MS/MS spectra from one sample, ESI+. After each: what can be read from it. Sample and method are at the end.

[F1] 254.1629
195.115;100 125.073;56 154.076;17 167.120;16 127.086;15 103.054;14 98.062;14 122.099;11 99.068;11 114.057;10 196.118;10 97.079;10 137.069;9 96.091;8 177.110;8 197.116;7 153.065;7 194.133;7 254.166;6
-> The ion is C11H20N5O2+. This scan alone may not settle the call. Some main peaks are unassigned, so the spectrum may be mixed. Eluted at 43 s.

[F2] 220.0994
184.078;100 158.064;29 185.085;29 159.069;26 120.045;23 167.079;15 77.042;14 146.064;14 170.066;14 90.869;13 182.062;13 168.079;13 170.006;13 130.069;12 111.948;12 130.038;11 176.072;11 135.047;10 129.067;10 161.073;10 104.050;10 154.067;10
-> Losses from the precursor: 2 H2O to 184.078. Tentative formulas, best first: C9H18NO3S+, score 0.34. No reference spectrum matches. Eluted at 194 s.

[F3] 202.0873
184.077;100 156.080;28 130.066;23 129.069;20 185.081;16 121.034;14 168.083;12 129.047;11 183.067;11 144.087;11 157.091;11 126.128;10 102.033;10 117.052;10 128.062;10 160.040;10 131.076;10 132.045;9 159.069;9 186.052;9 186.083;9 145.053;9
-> Ion C12H12NO2+, likely [M+H]+ of C12H11NO2; structure open. Eluted at 221 s.

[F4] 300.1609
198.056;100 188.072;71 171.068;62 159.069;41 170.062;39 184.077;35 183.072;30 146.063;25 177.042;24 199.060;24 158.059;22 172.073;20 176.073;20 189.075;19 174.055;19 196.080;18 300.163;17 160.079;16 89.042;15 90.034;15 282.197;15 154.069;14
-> Ion C18H22NO3+, likely [M+H]+ of C18H21NO3; structure open. Eluted at 334 s.

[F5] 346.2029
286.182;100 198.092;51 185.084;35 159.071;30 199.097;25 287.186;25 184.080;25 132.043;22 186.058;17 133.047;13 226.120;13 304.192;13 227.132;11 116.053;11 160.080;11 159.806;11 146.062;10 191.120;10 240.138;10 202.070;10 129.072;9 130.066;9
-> Ion formula probably C20H28NO4+. Confidence 0.81. Eluted at 358 s.
Assigned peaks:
- 130.066 C9H8N+
- 198.092 C13H12NO+ (C7H16O3 lost)
- 240.138 C16H18NO+ (C4H10O3 lost)
- 286.182 C18H24NO2+ (C2H4O2 lost)
- 304.192 C18H26NO3+ (C2H2O lost)

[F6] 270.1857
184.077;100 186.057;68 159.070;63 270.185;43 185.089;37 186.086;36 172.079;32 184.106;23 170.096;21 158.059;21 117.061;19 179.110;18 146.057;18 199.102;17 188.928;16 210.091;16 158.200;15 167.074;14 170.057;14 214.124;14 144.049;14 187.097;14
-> Ion C18H24NO+, likely [M+H]+ of C18H23NO; structure open. Some main peaks are unassigned, so the spectrum may be mixed. Eluted at 402 s.

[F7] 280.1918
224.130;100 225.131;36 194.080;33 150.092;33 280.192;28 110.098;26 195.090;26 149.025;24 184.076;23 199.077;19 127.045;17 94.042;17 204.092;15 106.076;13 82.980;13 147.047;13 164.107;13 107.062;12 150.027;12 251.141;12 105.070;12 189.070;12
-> Ion C16H26NO3+, likely [M+H]+ of C16H25NO3; structure open. Eluted at 405 s.

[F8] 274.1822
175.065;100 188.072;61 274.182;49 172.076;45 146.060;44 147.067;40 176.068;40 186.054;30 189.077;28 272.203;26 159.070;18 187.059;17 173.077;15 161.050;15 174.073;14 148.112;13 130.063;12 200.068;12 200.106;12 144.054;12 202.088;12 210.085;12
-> Ion formula probably C17H24NO2+. Some main peaks are unassigned, so the spectrum may be mixed. Eluted at 421 s.

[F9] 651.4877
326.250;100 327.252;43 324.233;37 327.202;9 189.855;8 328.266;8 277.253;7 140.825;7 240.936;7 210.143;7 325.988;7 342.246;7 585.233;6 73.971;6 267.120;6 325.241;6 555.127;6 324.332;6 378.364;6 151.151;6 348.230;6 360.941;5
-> The ion is C44H63N2O2+. This scan alone may not settle the call. Confidence 0.95. Eluted at 437 s.
Assigned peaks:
- 277.253 C19H33O+
- 324.233 C22H30NO+
- 326.250 C22H32NO+
- 328.266 C22H34NO+
- 348.230 C24H30NO+

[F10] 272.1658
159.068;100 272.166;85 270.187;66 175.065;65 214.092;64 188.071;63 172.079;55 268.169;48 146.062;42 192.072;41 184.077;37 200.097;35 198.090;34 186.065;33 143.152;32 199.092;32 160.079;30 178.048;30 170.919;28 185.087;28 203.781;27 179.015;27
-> Formula: undetermined. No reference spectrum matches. Eluted at 448 s.

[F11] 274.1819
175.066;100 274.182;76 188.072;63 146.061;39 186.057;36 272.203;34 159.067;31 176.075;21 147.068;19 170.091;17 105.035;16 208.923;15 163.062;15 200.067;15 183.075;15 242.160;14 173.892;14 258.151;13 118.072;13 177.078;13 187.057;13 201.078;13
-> Ion formula probably C17H24NO2+. Some main peaks are unassigned, so the spectrum may be mixed. Eluted at 452 s.

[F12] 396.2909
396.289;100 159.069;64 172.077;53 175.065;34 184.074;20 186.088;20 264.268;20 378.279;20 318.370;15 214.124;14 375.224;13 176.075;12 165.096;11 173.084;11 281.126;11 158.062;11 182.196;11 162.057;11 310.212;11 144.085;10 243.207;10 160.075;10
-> Losses from the precursor: H2O to 378.279. Formula: undetermined. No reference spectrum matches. Eluted at 494 s.

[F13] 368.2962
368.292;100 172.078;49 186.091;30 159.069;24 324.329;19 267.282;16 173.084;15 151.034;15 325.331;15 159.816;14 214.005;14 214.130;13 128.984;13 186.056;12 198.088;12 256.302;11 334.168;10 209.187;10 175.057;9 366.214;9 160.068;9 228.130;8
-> Ion formula probably C25H38NO+. This scan alone may not settle the call. Some main peaks are unassigned, so the spectrum may be mixed. Eluted at 514 s.

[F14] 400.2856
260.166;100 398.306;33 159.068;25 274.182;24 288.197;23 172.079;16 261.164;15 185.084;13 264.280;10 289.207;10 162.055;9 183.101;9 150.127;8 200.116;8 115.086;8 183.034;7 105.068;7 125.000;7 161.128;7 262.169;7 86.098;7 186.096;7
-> Ion formula probably C25H38NO3+. This scan alone may not settle the call. Confidence 0.79. Eluted at 534 s.
Assigned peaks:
- 86.098 C5H12N+
- 150.127 C10H16N+
- 162.055 C9H8NO2+
- 183.101 C10H15O3+
- 260.166 C16H22NO2+ (C9H16O lost)
- 274.182 C17H24NO2+ (C8H14O lost)
- 288.197 C18H26NO2+ (C7H12O lost)

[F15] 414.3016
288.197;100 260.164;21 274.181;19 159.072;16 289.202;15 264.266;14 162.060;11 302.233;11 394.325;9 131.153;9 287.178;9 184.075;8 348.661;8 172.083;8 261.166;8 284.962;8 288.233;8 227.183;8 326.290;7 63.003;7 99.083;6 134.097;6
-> Ion formula probably C26H40NO3+. Confidence 0.66. Eluted at 555 s.
Assigned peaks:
- 134.097 C9H12N+
- 184.075 C12H10NO+
- 260.164 C16H22NO2+ (C10H18O lost)
- 274.181 C17H24NO2+ (C9H16O lost)
- 288.197 C18H26NO2+ (C8H14O lost)
- 288.233 C19H30NO+ (C7H10O2 lost)

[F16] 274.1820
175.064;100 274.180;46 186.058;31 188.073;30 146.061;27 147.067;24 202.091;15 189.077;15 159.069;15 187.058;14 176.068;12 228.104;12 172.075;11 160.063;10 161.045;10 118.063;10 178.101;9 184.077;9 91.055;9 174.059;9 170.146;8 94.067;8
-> Ion formula probably C17H24NO2+. Confidence 0.57. Eluted at 565 s.
Assigned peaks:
- 91.055 C7H7+ (C10H17NO2 lost)
- 146.061 C9H8NO+ (C8H16O lost)
- 172.075 C11H10NO+ (C6H14O lost)
- 274.180 C17H24NO2+ (precursor)

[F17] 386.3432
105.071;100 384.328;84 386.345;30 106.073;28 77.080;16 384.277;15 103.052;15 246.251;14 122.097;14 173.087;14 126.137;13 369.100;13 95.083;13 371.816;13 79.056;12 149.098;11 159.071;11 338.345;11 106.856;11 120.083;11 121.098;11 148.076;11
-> Ion C26H44NO+, likely [M+H]+ of C26H43NO; structure open. Some main peaks are unassigned, so the spectrum may be mixed. Eluted at 571 s.

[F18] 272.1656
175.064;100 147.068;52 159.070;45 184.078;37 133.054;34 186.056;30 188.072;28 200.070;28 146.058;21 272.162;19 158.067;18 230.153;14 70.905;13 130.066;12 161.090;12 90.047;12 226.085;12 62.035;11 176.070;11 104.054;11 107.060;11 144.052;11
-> Ion C17H22NO2+, likely [M+H]+ of C17H21NO2; structure open. Eluted at 571 s.

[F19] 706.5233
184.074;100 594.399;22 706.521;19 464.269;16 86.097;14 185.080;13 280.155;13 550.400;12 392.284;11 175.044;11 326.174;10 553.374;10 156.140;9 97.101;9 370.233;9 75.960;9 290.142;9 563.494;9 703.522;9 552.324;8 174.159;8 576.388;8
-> Low-mass fragments fit 174.159 C8H20N3O+, 97.101 C7H13+, 86.097 C5H12N+. Formula: undetermined. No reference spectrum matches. Eluted at 657 s.

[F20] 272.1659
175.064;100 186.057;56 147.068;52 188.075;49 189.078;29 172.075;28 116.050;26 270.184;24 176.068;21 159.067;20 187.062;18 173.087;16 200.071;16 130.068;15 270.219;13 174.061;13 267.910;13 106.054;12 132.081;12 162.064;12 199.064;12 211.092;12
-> Ion C17H22NO2+, likely [M+H]+ of C17H21NO2; structure open. Eluted at 680 s.

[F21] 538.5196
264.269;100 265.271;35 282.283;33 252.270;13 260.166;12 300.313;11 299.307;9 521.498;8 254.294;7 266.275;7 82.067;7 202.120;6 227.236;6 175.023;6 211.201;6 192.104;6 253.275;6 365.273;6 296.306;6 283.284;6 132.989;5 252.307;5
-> A weak lead: Cer 34:1;O2, C34H67NO3, [M+H]+. Confidence 0.56. Eluted at 750 s.
Assigned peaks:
- 227.236 C15H31O+
- 252.270 C17H34N+
- 264.269 C18H34N+

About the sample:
Organism listed for the study: Homo sapiens
Acquired on: maXis
Preparation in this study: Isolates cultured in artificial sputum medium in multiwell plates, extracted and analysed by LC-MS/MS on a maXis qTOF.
Medium: artificial sputum medium
Material: culture
Dataset: CF Strains ASM Media
